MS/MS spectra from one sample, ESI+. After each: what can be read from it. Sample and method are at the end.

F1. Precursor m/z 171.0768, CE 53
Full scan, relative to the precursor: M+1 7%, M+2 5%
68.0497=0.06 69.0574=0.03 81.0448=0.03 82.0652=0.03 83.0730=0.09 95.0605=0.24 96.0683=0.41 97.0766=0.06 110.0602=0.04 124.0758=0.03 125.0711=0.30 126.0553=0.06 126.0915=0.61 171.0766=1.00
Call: Composition C7H11N2O3+; not identified further. Eluted at 539 s.
Peak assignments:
68.0497 = C4H6N+
81.0448 = C4H5N2+
82.0652 = C5H8N+
95.0605 = C5H7N2+
97.0766 = C5H9N2+
110.0602 = C6H8NO+
125.0711 = C6H9N2O+
126.0553 = C6H8NO2+
171.0766 = precursor

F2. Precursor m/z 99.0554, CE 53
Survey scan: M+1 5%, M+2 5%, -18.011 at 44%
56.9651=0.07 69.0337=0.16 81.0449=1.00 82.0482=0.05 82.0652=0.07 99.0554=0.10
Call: Tentatively 1H-imidazol-5-ylmethanol, OCc1cnc[nH]1 (C4H6N2O, [M+H]+). Eluted at 540 s.
Peak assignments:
81.0449 = C4H5N2+
99.0554 = precursor
Ranked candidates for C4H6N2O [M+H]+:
0.56 1H-imidazol-5-ylmethanol, OCc1cnc[nH]1
0.12 1,2-dihydropyrazin-2-ol, OC1C=NC=CN1
0.04 4H-pyrazol-3-ylmethanol, OCC1=NN=CC1
0.28 not listed

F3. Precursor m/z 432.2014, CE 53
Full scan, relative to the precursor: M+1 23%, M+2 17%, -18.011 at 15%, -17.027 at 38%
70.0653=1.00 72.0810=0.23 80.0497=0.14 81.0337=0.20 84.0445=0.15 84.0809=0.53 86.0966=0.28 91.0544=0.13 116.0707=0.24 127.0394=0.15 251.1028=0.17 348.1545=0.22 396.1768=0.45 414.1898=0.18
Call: Precursor loses H2O to 414.1898. Low-mass fragments fit 127.0394 C6H7O3+, 116.0707 C5H10NO2+, 91.0544 C7H7+, 86.0966 C5H12N+, 84.0809 C5H10N+, 84.0445 C4H6NO+, 81.0337 C5H5O+, 80.0497 C5H6N+, 72.0810 C4H10N+, 70.0653 C4H8N+. Eluted at 538 s.

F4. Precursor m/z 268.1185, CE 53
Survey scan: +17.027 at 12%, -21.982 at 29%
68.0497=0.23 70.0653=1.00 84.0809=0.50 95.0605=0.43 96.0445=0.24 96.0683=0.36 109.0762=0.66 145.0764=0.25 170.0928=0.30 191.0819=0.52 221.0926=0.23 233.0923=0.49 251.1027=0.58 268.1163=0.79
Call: Low-mass fragments fit 145.0764 C9H9N2+, 109.0762 C6H9N2+, 96.0445 C5H6NO+, 95.0605 C5H7N2+, 84.0809 C5H10N+, 70.0653 C4H8N+, 68.0497 C4H6N+. Eluted at 541 s.

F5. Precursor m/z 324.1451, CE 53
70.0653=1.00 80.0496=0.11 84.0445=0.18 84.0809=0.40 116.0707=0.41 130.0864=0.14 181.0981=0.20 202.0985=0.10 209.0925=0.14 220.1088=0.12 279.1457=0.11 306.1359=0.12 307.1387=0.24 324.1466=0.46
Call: Low-mass fragments fit 130.0864 C6H12NO2+, 116.0707 C5H10NO2+, 84.0809 C5H10N+, 84.0445 C4H6NO+, 80.0496 C5H6N+, 70.0653 C4H8N+. The spectrum may be mixed. Eluted at 538 s.

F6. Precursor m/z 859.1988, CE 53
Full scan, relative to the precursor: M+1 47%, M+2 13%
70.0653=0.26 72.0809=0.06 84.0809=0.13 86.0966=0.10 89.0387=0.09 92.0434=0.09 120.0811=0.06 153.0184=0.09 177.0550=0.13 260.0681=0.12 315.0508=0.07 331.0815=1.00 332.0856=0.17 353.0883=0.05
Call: Low-mass fragments fit 120.0811 C8H10N+, 89.0387 C7H5+, 86.0966 C5H12N+, 84.0809 C5H10N+, 72.0809 C4H10N+, 70.0653 C4H8N+. Eluted at 539 s.

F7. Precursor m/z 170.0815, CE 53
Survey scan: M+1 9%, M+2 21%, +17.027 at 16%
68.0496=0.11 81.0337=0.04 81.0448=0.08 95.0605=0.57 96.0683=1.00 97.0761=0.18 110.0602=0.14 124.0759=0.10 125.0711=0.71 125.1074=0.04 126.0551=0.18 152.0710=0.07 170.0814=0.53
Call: Composition C8H12NO3+; not identified further. Another ion of the same compound would help confirm this. Some main peaks are unassigned, so the spectrum may be mixed. Eluted at 540 s.

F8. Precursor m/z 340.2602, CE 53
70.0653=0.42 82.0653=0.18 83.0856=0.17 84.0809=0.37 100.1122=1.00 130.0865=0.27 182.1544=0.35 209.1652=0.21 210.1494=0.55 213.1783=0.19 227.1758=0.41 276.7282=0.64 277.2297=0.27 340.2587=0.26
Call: Low-mass fragments fit 130.0865 C6H12NO2+, 100.1122 C6H14N+, 84.0809 C5H10N+, 83.0856 C6H11+, 82.0653 C5H8N+, 70.0653 C4H8N+. The spectrum may be mixed. Eluted at 541 s.

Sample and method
Source given for the study: Mus musculus
MS platform: Thermo Q Exactive Orbitrap
Sample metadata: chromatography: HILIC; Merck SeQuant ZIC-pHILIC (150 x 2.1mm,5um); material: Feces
Project: Human to mouse microbiota transfer model demonstrates disease-modifying effects of the short-chain fatty acid biotherapy modified microbiota
Repository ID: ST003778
